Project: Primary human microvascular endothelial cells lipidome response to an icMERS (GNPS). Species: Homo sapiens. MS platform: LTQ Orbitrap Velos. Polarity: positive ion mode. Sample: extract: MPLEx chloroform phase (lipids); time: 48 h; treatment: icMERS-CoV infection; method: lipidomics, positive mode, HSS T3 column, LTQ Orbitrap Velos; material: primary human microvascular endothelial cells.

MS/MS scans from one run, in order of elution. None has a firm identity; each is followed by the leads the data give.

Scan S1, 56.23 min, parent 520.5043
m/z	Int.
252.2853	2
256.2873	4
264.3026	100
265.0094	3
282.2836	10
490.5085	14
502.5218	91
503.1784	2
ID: The ion is C34H66NO2+. A better scan would help confirm this. Much of the strong signal is not assigned to this ion.

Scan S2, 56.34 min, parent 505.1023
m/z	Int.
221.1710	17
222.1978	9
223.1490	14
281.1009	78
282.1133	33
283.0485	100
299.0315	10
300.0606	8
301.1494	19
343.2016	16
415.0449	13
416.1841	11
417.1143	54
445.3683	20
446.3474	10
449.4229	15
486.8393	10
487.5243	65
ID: Reads as siloxane background ion. A better scan would help confirm this. Confidence 0.93.

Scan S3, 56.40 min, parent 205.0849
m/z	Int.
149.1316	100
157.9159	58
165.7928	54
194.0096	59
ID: Best ion formula, uncertain: C12H13O3+.

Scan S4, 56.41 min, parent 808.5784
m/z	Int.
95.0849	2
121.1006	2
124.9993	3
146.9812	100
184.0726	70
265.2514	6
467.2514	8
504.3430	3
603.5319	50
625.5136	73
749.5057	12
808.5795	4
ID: A weak lead: PC 36:2, C44H84NO8P, [M+Na]+. A better scan would help confirm this. Confidence 0.65.
Fragment ions: 146.9812: C2H5NaO4P+ | 265.2514: C18H33O+ | 467.2514: C23H41NaO6P+ | 749.5057: C41H75NaO8P+ | 808.5795: C44H84NNaO8P+ precursor

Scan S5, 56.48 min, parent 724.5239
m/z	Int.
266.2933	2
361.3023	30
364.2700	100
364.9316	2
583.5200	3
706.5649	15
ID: Best ion formula, uncertain: C41H75NO7P+. A better scan would help confirm this.

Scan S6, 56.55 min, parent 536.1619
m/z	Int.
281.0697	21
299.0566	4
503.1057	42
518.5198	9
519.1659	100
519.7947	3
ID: Reads as siloxane background ion. A better scan would help confirm this. Confidence 0.93.

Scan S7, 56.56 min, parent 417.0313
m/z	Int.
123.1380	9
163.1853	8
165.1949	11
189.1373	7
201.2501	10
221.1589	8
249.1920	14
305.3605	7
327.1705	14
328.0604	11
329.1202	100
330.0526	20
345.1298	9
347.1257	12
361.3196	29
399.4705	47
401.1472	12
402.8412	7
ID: Reads as inorganic or metal-containing ion. A better scan would help confirm this. Confidence 0.78.

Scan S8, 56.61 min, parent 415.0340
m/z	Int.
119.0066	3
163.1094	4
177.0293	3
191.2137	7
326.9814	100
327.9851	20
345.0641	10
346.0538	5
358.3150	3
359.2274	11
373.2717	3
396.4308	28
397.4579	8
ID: Reads as inorganic or metal-containing ion. A better scan would help confirm this. Confidence 0.78.

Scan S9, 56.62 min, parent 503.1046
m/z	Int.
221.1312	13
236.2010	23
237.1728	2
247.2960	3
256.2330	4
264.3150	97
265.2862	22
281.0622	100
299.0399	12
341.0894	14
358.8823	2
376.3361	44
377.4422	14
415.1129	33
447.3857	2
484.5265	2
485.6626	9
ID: Reads as siloxane background ion. A better scan would help confirm this. Confidence 0.93.

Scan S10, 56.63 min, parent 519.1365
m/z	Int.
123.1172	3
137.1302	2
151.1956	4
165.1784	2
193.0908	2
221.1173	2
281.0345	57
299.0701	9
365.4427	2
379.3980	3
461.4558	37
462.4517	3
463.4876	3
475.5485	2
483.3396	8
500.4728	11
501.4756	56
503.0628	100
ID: Reads as siloxane background ion. A better scan would help confirm this. Confidence 0.93.

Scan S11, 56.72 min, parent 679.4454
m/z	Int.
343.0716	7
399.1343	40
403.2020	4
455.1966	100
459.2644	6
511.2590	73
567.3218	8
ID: Ion C42H64O5P+, likely [M+H]+ of C42H63O5P; structure open. Confidence 0.77.
Fragment ions: 343.0716: C18H16O5P+ | 399.1343: C22H24O5P+ | 403.2020: C23H32O4P+ | 455.1966: C26H32O5P+ | 459.2644: C27H40O4P+ | 511.2590: C30H40O5P+ | 567.3218: C34H48O5P+

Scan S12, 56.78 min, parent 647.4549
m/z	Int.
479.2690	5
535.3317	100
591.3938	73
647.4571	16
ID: [M+H]+ of C42H63O3P, probably Irgafos 168, CC(C)(C)c1ccc(OP(Oc2ccc(C(C)(C)C)cc2C(C)(C)C)Oc2ccc(C(C)(C)C)cc2C(C)(C)C)c(C(C)(C)C)c1. Likely class: Benzene and substituted derivatives. Confidence 0.83.
Chance of each structure for C42H63O3P [M+H]+: Irgafos 168, CC(C)(C)c1ccc(OP(Oc2ccc(C(C)(C)C)cc2C(C)(C)C)Oc2ccc(C(C)(C)C)cc2C(C)(C)C)c(C(C)(C)C)c1, p=0.83 | something else, p=0.17
Fragment ions: 479.2690: C30H40O3P+ | 535.3317: C34H48O3P+ | 591.3938: C38H56O3P+ | 647.4571: C42H64O3P+ precursor

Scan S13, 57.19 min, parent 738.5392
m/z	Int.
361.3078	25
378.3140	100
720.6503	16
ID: The ion is C42H77NO7P+. A better scan would help confirm this. Confidence 0.97.
Fragment ions: 361.3078: C24H41O2+ | 378.3140: C27H40N+

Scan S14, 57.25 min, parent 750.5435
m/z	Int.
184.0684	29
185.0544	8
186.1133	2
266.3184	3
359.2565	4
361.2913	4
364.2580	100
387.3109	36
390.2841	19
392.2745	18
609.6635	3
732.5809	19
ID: Best ion formula, uncertain: C43H77NO7P+. Confidence 0.66.
Fragment ions: 359.2565: C23H35O3+ | 364.2580: C18H39NO4P+ | 387.3109: C25H41NO2+•

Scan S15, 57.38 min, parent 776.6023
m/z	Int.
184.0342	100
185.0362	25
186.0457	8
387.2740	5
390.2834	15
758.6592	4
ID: Best ion formula, uncertain: C46H82NO8+. A better scan would help confirm this. Much of the strong signal is not assigned to this ion.

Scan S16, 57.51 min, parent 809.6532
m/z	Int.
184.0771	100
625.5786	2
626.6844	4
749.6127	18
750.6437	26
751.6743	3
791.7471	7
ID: Best ion formula, uncertain: C47H90N2O6P+. A better scan would help confirm this.

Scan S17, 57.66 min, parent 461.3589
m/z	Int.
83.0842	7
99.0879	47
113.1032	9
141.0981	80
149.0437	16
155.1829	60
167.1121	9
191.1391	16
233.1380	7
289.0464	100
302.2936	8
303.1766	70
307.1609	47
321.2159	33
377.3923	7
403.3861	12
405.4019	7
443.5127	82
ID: The ion is C29H49O4+. A better scan would help confirm this. Much of the strong signal is not assigned to this ion.

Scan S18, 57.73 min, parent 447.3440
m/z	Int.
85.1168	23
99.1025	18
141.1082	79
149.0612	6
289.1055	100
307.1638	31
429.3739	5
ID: Best ion formula, uncertain: C28H47O4+. A better scan would help confirm this. Much of the strong signal is not assigned to this ion.

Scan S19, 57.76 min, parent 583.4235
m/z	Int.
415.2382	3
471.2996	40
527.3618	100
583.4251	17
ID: Ion C37H60O3P+, likely [M+H]+ of C37H59O3P; structure open. Confidence 0.80.
Chance of each structure for C37H59O3P [M+H]+: CCCCC(CC)COP1Oc2c(cc(C(C)(C)C)cc2C(C)(C)C)Cc2cc(C(C)(C)C)cc(C(C)(C)C)c2O1, p=0.18 | CCCCCCCCOP1Oc2c(cc(C(C)(C)C)cc2C(C)(C)C)Cc2cc(C(C)(C)C)cc(C(C)(C)C)c2O1, p=0.11 | CCCCCCCCOc1c(C(C)(C)C)cc(C(C)(C)C)c2c1Cc1cc(C(C)(C)C)cc(C(C)(C)C)c1OPO2, p=0.03 | something else, p=0.68
Fragment ions: 471.2996: C29H44O3P+ | 527.3618: C33H52O3P+ | 583.4251: C37H60O3P+ precursor

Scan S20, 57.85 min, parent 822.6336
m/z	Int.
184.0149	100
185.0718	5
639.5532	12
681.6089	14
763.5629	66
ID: Ion C48H89NO7P+, likely [M+H]+ of C48H88NO7P; structure open. A better scan would help confirm this. Confidence 0.70.
Fragment ions: 184.0149: C7H7NO3P+ | 763.5629: C45H80O7P+

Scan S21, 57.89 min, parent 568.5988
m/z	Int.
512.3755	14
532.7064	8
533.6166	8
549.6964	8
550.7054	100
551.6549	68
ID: The ion is C37H78NO2+. A better scan would help confirm this.

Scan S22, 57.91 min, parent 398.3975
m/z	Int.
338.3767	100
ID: Ion C25H52NO2+, likely [M+H]+ of C25H51NO2; structure open. A better scan would help confirm this. Confidence 0.83.
Fragment ions: 338.3767: C23H48N+

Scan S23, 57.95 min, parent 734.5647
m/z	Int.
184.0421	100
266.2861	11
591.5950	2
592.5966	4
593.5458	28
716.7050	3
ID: Best ion formula, uncertain: C40H81NO8P+. Confidence 0.89.
Fragment ions: 593.5458: C38H73O4+

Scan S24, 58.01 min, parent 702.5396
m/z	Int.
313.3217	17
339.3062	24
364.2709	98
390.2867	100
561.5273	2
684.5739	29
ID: The ion is C39H77NO7P+. Likely class: Glycerophospholipids. A better scan would help confirm this. Confidence 0.97.

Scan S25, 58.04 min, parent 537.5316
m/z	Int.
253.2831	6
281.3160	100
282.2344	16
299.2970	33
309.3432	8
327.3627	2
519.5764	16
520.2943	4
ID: Best ion formula, uncertain: C34H69N2O2+. A better scan would help confirm this. Much of the strong signal is not assigned to this ion.
